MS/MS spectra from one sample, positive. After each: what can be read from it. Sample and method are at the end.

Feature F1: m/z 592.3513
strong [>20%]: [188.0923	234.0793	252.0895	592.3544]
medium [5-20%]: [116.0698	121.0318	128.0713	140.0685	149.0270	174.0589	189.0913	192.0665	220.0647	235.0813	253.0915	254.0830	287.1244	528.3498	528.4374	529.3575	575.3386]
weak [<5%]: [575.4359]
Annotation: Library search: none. No confident formula. Low-mass fragments fit 128.0713 C6H10NO2+, 116.0698 C5H10NO2+. RT 7.4 min.

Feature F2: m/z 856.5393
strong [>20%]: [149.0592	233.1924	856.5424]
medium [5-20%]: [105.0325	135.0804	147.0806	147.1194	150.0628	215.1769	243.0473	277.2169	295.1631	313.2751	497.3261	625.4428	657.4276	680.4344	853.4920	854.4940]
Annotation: C45H78NO14+; most likely C45H74O14 as [M+NH4]+. No structure assigned. (p = 0.85). RT 7.7 min.
Annotated peaks: 105.0325 C7H5O+; 135.0804 C9H11O+; 147.0806 C10H11O+; 149.0592 C9H9O2+; 277.2169 C18H29O2+; 313.2751 C19H37O3+; 680.4344 C37H62NO10+; 856.5424 C45H78NO14+ (precursor)
Possible structures for C45H74O14 [M+NH4]+ (probability): CCCCCCCCc1ccc(OCCOCCOCCOCCOCCOCCOCCOCCOCCOCCOCCOCCOC(=O)c2ccccc2)cc1, p=0.48; CC(C)(C)CC(C)(C)c1ccc(OCCOCCOCCOCCOCCOCCOCCOCCOCCOCCOCCOCCOC(=O)c2ccccc2)cc1 (in silico), p=0.05; not listed, p=0.47

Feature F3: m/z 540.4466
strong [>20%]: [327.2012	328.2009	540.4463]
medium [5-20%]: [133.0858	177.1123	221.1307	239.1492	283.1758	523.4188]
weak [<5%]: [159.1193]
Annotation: C28H62NO8+; most likely C28H58O8 as [M+NH4]+. No structure assigned. A better scan would help confirm this. (p = 0.81). RT 7.7 min.
Annotated peaks: 239.1492 C10H23O6+; 283.1758 C12H27O7+; 327.2012 C14H31O8+; 523.4188 C28H59O8+; 540.4463 C28H62NO8+ (precursor)
Possible structures for C28H58O8 [M+NH4]+ (probability): CCCCCCCCCCCCCCOCCOCCOCCOCCOCCOCCOCCO, p=0.21; CCCCCCCCCCCCC(C)OCCOCCOCCOCCOCCOCCOCCO (in silico), p=0.05; not listed, p=0.74

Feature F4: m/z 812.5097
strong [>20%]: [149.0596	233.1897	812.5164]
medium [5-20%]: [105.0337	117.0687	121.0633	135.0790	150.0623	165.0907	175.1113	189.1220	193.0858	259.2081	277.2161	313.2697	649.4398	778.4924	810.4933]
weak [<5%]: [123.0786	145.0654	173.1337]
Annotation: [M+NH4]+ of C43H70O13; best candidate, uncertain: CCCCCCCCc1ccc(OCCOCCOCCOCCOCCOCCOCCOCCOCCOCCOCCOC(=O)c2ccccc2)cc1. (p = 0.58). RT 7.7 min.
Annotated peaks: 105.0337 C7H5O+; 117.0687 C9H9+; 145.0654 C10H9O+; 149.0596 C9H9O2+; 165.0907 C10H13O2+; 175.1113 C12H15O+; 193.0858 C11H13O3+; 233.1897 C16H25O+; 277.2161 C18H29O2+; 812.5164 C43H74NO13+ (precursor)
Possible structures for C43H70O13 [M+NH4]+ (probability): CCCCCCCCc1ccc(OCCOCCOCCOCCOCCOCCOCCOCCOCCOCCOCCOC(=O)c2ccccc2)cc1, p=0.58; CC(C)(C)CC(C)(C)c1ccc(OCCOCCOCCOCCOCCOCCOCCOCCOCCOCCOCCOC(=O)c2ccccc2)cc1 (in silico), p=0.03; not listed, p=0.39

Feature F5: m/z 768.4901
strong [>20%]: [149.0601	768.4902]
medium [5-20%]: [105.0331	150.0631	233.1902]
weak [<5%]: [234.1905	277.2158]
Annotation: C41H70NO12+; most likely C41H66O12 as [M+NH4]+. No structure assigned. Class: Benzene and substituted derivatives. (p = 0.88). RT 7.8 min.
Annotated peaks: 105.0331 C7H5O+; 149.0601 C9H9O2+; 233.1902 C16H25O+; 768.4902 C41H70NO12+ (precursor)
Possible structures for C41H66O12 [M+NH4]+ (probability): CCCCCCCCc1ccc(OCCOCCOCCOCCOCCOCCOCCOCCOCCOCCOC(=O)c2ccccc2)cc1, p=0.46; CC(C)(C)CC(C)(C)c1ccc(OCCOCCOCCOCCOCCOCCOCCOCCOCCOCCOC(=O)c2ccccc2)cc1 (in silico), p=0.07; not listed, p=0.47

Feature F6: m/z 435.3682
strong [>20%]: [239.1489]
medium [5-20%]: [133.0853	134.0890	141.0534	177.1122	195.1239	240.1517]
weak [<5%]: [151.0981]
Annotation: [M+H]+ of C24H50O6; a weak lead is CCCCCCCCCCCCCCOCCOCCOCCOCCOCCO or something close to it. Class: Organooxygen compounds. (p = 0.52). RT 7.8 min.
Annotated peaks: 195.1239 C8H19O5+; 239.1489 C10H23O6+
Possible structures for C24H50O6 [M+H]+ (probability): CCCCCCCCCCCCCCOCCOCCOCCOCCOCCO, p=0.52; not listed, p=0.48

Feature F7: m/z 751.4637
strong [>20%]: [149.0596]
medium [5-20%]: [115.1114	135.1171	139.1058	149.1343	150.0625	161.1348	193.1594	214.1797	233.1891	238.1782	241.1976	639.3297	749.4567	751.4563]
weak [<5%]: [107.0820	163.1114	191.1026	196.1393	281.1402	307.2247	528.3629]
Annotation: Best ion formula, uncertain: C41H67O12+. (p = 0.81). RT 7.8 min.
Annotated peaks: 115.1114 C7H15O+; 135.1171 C10H15+; 149.0596 C9H9O2+; 163.1114 C11H15O+; 193.1594 C13H21O+; 233.1891 C16H25O+; 307.2247 C19H31O3+; 751.4563 C41H67O12+ (precursor)
Possible structures for C41H66O12 [M+H]+ (probability): CCCCCCCCc1ccc(OCCOCCOCCOCCOCCOCCOCCOCCOCCOCCOC(=O)c2ccccc2)cc1, p=0.17; not listed, p=0.83

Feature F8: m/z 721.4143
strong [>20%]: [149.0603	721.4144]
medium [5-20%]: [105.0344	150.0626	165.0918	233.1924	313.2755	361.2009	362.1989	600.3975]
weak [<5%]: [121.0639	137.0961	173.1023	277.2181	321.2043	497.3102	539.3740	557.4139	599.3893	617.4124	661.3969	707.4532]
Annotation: Best ion formula, uncertain: C37H62NaO12+. A better scan would help confirm this. (p = 0.69). RT 7.9 min.
Annotated peaks: 105.0344 C7H5O+; 121.0639 C8H9O+; 149.0603 C9H9O2+; 165.0918 C10H13O2+; 313.2755 C19H37O3+; 361.2009 C21H29O5+; 599.3893 C34H56NaO7+; 661.3969 C37H57O10+; 721.4144 C37H62NaO12+ (precursor)

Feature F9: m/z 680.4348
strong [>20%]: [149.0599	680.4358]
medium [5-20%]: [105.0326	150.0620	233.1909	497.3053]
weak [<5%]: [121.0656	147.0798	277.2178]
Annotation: [M+NH4]+ of C37H58O10; best candidate, uncertain: CCCCCCCCc1ccc(OCCOCCOCCOCCOCCOCCOCCOCCOC(=O)c2ccccc2)cc1. (p = 0.66). RT 7.9 min.
Annotated peaks: 105.0326 C7H5O+; 149.0599 C9H9O2+; 233.1909 C16H25O+; 277.2178 C18H29O2+; 680.4358 C37H62NO10+ (precursor)
Possible structures for C37H58O10 [M+NH4]+ (probability): CCCCCCCCc1ccc(OCCOCCOCCOCCOCCOCCOCCOCCOC(=O)c2ccccc2)cc1, p=0.66; not listed, p=0.34

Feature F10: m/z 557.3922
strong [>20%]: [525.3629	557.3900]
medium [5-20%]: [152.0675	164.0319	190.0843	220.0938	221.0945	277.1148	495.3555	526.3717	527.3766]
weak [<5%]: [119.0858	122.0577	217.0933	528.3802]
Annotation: C31H54N2NaO5+; most likely C31H54N2O5 as [M+Na]+. No structure assigned. (p = 0.82). RT 8.0 min.
Annotated peaks: 119.0858 C9H11+; 122.0577 C5H9NNaO+; 152.0675 C6H11NNaO2+; 164.0319 C6H7NNaO3+; 190.0843 C9H13NNaO2+; 217.0933 C10H14N2NaO2+; 220.0938 C10H15NNaO3+; 277.1148 C12H18N2NaO4+; 525.3629 C30H50N2NaO4+; 526.3717 C30H51N2NaO4+•; 557.3900 C31H54N2NaO5+ (precursor)
Possible structures for C31H54N2O5 [M+Na]+ (probability): CCCCCCCCCC(C)=CC(CC=CCCC(=O)N(C)C(COC)C(=O)N1CCCC1C(C)=O)OC, p=0.27; not listed, p=0.73

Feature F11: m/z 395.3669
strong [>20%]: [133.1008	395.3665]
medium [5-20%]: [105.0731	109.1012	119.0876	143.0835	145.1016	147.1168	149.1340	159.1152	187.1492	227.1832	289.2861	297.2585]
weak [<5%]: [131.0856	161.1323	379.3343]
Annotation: Best ion formula, uncertain: C29H47+. (p = 0.64). RT 8.2 min.
Annotated peaks: 109.1012 C8H13+; 131.0856 C10H11+; 133.1008 C10H13+; 145.1016 C11H13+; 147.1168 C11H15+; 161.1323 C12H17+; 187.1492 C14H19+; 297.2585 C22H33+; 379.3343 C28H43+; 395.3665 C29H47+ (precursor)

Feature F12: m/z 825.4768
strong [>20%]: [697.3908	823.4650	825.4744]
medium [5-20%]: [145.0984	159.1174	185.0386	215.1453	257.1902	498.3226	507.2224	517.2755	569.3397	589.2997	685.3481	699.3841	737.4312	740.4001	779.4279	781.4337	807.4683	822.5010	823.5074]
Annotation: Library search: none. No confident formula. Precursor loses H2O to 807.4683. Low-mass fragments fit 159.1174 C12H15+. RT 8.2 min.

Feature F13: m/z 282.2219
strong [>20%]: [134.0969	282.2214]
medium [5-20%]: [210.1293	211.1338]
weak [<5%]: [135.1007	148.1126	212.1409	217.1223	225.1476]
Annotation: C20H28N+; most likely C20H27N as [M+H]+. No structure assigned. A better scan would help confirm this. (p = 0.90). RT 8.5 min.
Annotated peaks: 134.0969 C9H12N+; 148.1126 C10H14N+; 282.2214 C20H28N+ (precursor)
Possible structures for C20H27N [M+H]+ (probability): N-phenyl-4-(2,4,4-trimethylpentan-2-yl)aniline, CC(C)(C)CC(C)(C)c1ccc(Nc2ccccc2)cc1, p=0.09; DBDPA, CC(C)(C)c1ccc(Nc2ccc(C(C)(C)C)cc2)cc1, p=0.09; not listed, p=0.82

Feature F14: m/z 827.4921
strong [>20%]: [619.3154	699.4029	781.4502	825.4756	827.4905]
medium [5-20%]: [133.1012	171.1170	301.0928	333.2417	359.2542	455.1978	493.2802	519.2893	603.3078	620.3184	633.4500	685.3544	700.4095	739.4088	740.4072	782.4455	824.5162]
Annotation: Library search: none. No confident formula. Precursor loses C2H6O to 781.4502. Low-mass fragments fit 171.1170 C13H15+, 133.1012 C10H13+. RT 8.7 min.

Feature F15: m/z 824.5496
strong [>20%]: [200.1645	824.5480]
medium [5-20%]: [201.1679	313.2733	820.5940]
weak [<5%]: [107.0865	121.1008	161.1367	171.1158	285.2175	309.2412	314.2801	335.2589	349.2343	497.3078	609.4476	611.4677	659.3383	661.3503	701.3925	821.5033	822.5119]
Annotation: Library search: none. No confident formula. Low-mass fragments fit 121.1008 C9H13+, 107.0865 C8H11+. RT 9.0 min.

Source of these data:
Source: Cyanobacteria
Mass spectrometer: maXis
Project: Cyanobacteria Plate 32 33 34
Accession: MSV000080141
